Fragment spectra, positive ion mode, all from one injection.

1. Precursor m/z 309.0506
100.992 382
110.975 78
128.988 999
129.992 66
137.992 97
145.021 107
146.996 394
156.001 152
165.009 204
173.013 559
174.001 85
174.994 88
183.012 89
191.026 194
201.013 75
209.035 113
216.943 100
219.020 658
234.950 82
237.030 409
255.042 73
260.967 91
Likely metal adduct ion. Estimated probability 0.73. Retention time: 280 s.

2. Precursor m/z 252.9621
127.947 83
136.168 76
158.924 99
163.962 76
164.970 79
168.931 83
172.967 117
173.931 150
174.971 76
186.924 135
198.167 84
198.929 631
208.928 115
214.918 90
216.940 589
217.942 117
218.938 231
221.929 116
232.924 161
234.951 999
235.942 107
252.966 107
Likely inorganic or metal-containing ion. This scan alone may not settle the call. Estimated probability 0.54. Retention time: 635 s.

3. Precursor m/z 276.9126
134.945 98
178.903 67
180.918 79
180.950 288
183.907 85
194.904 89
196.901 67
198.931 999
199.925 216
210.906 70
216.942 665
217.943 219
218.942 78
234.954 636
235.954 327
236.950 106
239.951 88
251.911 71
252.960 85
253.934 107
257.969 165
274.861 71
Likely inorganic or metal-containing ion. Estimated probability 0.80. Retention time: 1055 s.

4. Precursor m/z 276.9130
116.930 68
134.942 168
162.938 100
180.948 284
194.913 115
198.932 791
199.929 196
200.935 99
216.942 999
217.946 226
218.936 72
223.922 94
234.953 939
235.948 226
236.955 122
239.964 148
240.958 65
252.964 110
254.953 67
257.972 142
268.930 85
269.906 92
Likely inorganic or metal-containing ion. Estimated probability 0.80. Retention time: 1206 s.

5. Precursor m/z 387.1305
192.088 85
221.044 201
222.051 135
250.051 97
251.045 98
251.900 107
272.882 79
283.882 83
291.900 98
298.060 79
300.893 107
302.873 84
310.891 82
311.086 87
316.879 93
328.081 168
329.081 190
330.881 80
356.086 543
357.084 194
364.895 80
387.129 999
C22H18N4OS, seen as [M+H]+; assigned to Axitinib, CNC(=O)c1ccccc1Sc1ccc2c(C=Cc3ccccn3)[nH]nc2c1. Retention time: 1211 s.

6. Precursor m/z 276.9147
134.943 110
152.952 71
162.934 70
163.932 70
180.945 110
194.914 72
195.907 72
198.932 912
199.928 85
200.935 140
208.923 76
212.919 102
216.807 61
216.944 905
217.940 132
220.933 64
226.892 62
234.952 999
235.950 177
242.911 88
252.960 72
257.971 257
Likely inorganic or metal-containing ion. Estimated probability 0.80. Retention time: 1256 s.

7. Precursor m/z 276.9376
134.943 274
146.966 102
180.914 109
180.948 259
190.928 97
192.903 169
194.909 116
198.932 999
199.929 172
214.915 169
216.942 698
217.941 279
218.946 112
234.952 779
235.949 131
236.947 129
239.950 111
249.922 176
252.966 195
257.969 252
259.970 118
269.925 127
Likely inorganic or metal-containing ion. This scan alone may not settle the call. Estimated probability 0.63. Retention time: 1337 s.

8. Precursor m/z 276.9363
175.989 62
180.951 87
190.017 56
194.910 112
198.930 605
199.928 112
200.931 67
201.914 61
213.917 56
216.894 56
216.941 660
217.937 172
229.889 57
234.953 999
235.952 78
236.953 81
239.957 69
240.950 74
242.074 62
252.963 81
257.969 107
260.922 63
Likely inorganic or metal-containing ion. Estimated probability 0.80. Retention time: 1680 s.

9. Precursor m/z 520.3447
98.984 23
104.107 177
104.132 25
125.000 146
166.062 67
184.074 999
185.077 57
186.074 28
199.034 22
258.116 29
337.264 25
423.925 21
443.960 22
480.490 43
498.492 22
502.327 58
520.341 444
C26H51NO7P+; most likely C26H50NO7P as [M+H]+. No structure assigned. Class: Glycerophospholipids. Estimated probability 0.95. Retention time: 2340 s.
Peaks: 104.107 C5H14NO+; 125.000 C2H6O4P+; 166.062 C5H13NO3P+; 502.327 C26H49NO6P+ (H2O lost); 520.341 C26H51NO7P+ (precursor)

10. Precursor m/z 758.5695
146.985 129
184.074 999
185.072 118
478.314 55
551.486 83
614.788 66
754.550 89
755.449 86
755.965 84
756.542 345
Probably PC 34:2, C42H80NO8P, as [M+H]+. Estimated probability 0.89. Retention time: 2574 s.
Peaks: 146.985 C4H4O4P+; 551.486 C31H68O5P+

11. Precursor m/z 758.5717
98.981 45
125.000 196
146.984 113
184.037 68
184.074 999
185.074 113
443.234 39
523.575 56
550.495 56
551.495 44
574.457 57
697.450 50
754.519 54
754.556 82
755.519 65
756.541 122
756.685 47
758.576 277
C42H81NO8P+; most likely C42H80NO8P as [M+H]+. No structure assigned. Class: Glycerophospholipids. Estimated probability 0.91. Retention time: 2627 s.
Peaks: 125.000 C2H6O4P+; 146.984 C4H4O4P+; 184.037 C4H11NO5P+; 184.074 C5H15NO4P+; 550.495 C31H69NO4P+; 574.457 C32H65NO5P+ (C10H16O3 lost); 758.576 C42H81NO8P+ (precursor)

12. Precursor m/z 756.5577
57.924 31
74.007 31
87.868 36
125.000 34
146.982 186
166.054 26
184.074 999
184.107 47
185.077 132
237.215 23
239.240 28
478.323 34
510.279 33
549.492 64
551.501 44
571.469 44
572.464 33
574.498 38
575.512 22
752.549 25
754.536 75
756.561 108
C42H79NO8P+; most likely C42H78NO8P as [M+H]+. No structure assigned. Class: Glycerophospholipids. Estimated probability 0.92. Retention time: 2634 s.
Peaks: 549.492 C35H65O4+; 571.469 C37H63O4+ (C5H16NO4P lost); 756.561 C42H79NO8P+ (precursor)

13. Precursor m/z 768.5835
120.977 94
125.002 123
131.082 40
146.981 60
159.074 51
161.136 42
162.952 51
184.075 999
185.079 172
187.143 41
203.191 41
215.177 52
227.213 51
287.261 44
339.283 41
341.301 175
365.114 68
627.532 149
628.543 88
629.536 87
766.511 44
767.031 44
Best ion formula, uncertain: C44H83NO7P+. Class: Glycerophospholipids. Estimated probability 0.76. Retention time: 2650 s.
Peaks: 125.002 C2H6O4P+; 215.177 C16H23+; 341.301 C21H41O3+; 628.543 C37H75NO4P+ (C7H8O3 lost)

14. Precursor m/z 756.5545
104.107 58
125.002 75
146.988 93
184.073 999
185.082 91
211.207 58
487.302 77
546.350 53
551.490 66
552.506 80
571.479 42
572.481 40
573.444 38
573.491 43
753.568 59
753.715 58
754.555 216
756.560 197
C42H79NO8P+; most likely C42H78NO8P as [M+H]+. No structure assigned. Class: Glycerophospholipids. Estimated probability 0.91. Retention time: 2762 s.
Peaks: 104.107 C5H14NO+; 184.073 C5H15NO4P+; 185.082 C9H13O4+; 211.207 C14H27O+; 546.350 C28H53NO7P+; 573.491 C37H65O4+ (C5H14NO4P lost); 756.560 C42H79NO8P+ (precursor)

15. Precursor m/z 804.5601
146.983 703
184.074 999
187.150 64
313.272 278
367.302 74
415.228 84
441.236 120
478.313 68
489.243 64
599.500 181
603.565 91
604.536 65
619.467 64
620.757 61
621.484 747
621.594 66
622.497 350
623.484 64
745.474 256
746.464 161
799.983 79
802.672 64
Best ion formula, uncertain: C46H79NO8P+. This scan alone may not settle the call. Estimated probability 0.66. Retention time: 2795 s.
Peaks: 146.983 C4H4O4P+; 187.150 C14H19+; 313.272 C19H37O3+; 367.302 C26H39O+; 489.243 C27H38O6P+; 621.594 C44H77O+ (C2H2NO7P lost); 745.474 C43H70O8P+ (C3H9N lost)

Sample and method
Organism or sample type: Homo sapiens
Instrument: maXis
Study design: Metabolomics of human cystic fibrosis lung tissue samples analysed by mass spectrometry.
Clinical group: cystic fibrosis
Material: lung tissue
Method: maXis instrument
Data set: CysticFibrosis LungTissue
